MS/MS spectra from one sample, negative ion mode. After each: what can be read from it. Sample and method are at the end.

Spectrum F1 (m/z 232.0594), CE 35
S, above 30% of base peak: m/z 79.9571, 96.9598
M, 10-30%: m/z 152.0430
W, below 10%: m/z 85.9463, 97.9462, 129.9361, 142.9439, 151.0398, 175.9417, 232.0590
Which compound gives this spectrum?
Likely inorganic or metal-containing ion. The spectrum may be mixed. tR 9.2 min.

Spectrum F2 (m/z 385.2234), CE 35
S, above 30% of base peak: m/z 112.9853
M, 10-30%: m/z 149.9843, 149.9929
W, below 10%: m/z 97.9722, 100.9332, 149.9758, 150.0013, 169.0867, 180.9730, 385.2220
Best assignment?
Best ion formula, uncertain: C20H33O7-. A better scan would help confirm this. Some main peaks are unassigned, so the spectrum may be mixed. The spectrum may be mixed. tR 9.2 min.

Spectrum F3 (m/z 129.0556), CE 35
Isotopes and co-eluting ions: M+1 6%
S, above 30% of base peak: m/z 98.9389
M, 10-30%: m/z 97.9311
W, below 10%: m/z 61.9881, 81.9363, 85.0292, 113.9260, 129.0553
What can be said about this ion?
Best ion formula, uncertain: C6H9O3-. A better scan would help confirm this. Some main peaks are unassigned, so the spectrum may be mixed. tR 9.2 min.

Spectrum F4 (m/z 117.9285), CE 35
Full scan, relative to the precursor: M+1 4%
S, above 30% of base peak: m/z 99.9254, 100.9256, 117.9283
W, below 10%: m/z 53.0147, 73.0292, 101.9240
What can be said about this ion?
Likely inorganic or metal-containing ion. tR 9.2 min.

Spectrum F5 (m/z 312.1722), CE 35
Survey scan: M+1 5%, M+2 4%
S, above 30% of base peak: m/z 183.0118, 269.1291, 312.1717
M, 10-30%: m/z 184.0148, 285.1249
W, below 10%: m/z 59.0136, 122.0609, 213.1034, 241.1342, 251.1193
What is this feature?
Ion formula C17H27O3S-; adduct and structure open. What was isolated is the M+1 isotope of that ion. tR 9.2 min.

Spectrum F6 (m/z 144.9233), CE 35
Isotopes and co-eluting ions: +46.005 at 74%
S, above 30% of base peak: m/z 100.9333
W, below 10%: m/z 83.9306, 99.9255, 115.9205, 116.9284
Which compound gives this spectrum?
Likely inorganic or metal-containing ion. tR 9.2 min.

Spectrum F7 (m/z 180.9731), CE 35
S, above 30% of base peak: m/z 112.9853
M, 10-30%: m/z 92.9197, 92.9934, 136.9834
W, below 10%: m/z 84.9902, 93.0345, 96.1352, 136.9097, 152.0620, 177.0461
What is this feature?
Likely Trifluoroacetic acid, O=C(O)C(F)(F)F (C2HF3O2, [M-H+HCOONa]-). Class: Carboxylic acids and derivatives. Another ion of the same compound would help confirm this. The spectrum may be mixed. tR 9.2 min.
Peak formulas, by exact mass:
  136.9834 C2HF3NaO2- (CO2 lost)
  112.9853 C2F3O2- (CHNaO2 lost)

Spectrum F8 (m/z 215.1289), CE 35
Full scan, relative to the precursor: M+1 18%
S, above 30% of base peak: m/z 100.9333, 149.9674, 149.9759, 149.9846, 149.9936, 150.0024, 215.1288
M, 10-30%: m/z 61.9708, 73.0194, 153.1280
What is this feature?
Ion C11H19O4-, likely [M-H]- of C11H20O4; structure open. Some main peaks are unassigned, so the spectrum may be mixed. tR 9.3 min.

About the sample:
Organism or sample type: Homo sapiens
MS platform: Thermo Fusion Tribrid Orbitrap
Preparation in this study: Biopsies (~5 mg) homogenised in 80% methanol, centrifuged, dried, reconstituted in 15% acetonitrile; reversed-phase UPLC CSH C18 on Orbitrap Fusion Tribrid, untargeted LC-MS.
Treatment: before FMT-AID
Material: colon biopsy
Clinical group: ulcerative colitis
Run details: sample source: Biopsy; factor: Pre-FMT
Dataset: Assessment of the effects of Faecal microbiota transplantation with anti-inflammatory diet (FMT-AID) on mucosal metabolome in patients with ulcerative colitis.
